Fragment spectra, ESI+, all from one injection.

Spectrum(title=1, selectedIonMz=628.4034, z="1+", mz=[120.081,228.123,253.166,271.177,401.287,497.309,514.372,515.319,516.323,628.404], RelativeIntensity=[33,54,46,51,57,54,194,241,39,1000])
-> No annotation. Observed at 4.4 min.

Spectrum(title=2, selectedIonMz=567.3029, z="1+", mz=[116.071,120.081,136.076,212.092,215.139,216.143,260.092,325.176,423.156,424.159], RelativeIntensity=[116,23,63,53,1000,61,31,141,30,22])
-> Small ions: 116.071 C5H10NO2+. Observed at 4.5 min.

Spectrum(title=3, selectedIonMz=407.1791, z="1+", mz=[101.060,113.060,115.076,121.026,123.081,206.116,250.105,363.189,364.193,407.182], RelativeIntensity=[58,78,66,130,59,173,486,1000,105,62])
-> Ion C18H28N2NaO7+, likely [M+Na]+ of C18H28N2O7; structure open. Observed at 4.8 min.
Peak assignments: 407.182 = C18H28N2NaO7+ (precursor); 363.189 = C17H28N2NaO5+ (CO2 lost); 250.105 = C11H17NNaO4+ (C7H11NO3 lost); 206.116 = C10H17NNaO2+; 123.081 = C8H11O+; 121.026 = C5H6NaO2+; 115.076 = C6H11O2+; 113.060 = C6H9O2+; 101.060 = C5H9O2+

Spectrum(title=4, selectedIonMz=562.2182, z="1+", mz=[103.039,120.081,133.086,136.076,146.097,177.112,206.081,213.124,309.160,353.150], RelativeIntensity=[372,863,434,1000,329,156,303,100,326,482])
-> Small ions: 146.097 C10H12N+, 133.086 C6H13O3+, 103.039 C4H7O3+. Formula candidates: C30H32N3O8+ 0.23. Observed at 3.8 min.

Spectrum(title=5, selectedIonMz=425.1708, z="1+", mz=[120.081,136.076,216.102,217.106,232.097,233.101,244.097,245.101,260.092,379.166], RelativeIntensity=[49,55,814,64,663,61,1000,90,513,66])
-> Ion C23H25N2O6+, likely [M+H]+ of C23H24N2O6; structure open. Observed at 4.5 min.
Peak assignments: 379.166 = C22H23N2O4+ (CH2O2 lost); 260.092 = C14H14NO4+ (C9H11NO2 lost); 244.097 = C14H14NO3+ (C9H11NO3 lost); 232.097 = C13H14NO3+ (C10H11NO3 lost); 216.102 = C13H14NO2+

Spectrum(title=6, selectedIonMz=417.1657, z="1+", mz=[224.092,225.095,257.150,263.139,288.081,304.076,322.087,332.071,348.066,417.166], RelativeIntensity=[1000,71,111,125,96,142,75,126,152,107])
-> Tentative composition C21H25N2O7+. Observed at 4.3 min.
Peak assignments: 417.166 = C21H25N2O7+ (precursor); 263.139 = C14H19N2O3+ (C7H6O4 lost); 224.092 = C11H14NO4+ (C10H11NO3 lost)

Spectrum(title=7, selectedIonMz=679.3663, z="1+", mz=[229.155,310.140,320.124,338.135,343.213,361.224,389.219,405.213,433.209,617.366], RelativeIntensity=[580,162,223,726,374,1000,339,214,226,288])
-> No confident match or formula. Observed at 4.7 min.

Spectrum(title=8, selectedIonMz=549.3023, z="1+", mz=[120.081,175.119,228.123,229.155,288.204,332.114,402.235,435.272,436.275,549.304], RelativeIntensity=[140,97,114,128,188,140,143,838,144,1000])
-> Ion C26H41N6O7+, likely [M+H]+ of C26H40N6O7; structure open. Observed at 3.8 min.
Peak assignments: 549.304 = C26H41N6O7+ (precursor); 435.272 = C21H35N6O4+ (C5H6O3 lost); 402.235 = C17H32N5O6+ (C9H9NO lost); 332.114 = C17H18NO6+; 288.204 = C12H26N5O3+; 229.155 = C11H21N2O3+; 228.123 = C11H18NO4+; 175.119 = C6H15N4O2+

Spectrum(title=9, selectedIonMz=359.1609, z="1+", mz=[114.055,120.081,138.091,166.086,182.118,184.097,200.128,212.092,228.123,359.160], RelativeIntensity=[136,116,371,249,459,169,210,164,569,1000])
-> Tentative composition C19H23N2O5+. Observed at 4.4 min.
Peak assignments: 359.160 = C19H23N2O5+ (precursor); 228.123 = C11H18NO4+ (C8H5NO lost); 212.092 = C10H14NO4+ (C9H9NO lost); 200.128 = C10H18NO3+ (C9H5NO2 lost); 184.097 = C9H14NO3+ (C10H9NO2 lost); 182.118 = C10H16NO2+ (C9H7NO3 lost); 166.086 = C9H12NO2+ (C10H11NO3 lost); 138.091 = C8H12NO+; 114.055 = C5H8NO2+

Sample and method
Organism: Filimonas sp. YR581
Instrument: Q Exactive
Study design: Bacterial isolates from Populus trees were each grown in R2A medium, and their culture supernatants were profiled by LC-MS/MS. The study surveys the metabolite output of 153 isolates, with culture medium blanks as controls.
Sample metadata: method: C18 reverse phase, positive mode, Q Exactive; strain: Filimonas sp. YR581; medium: R2A; material: culture supernatant; extract: methanol-water (1:1)
Study: Populus trees 153 microbial isolates
Keywords: Populus tree, Plant-microbiome
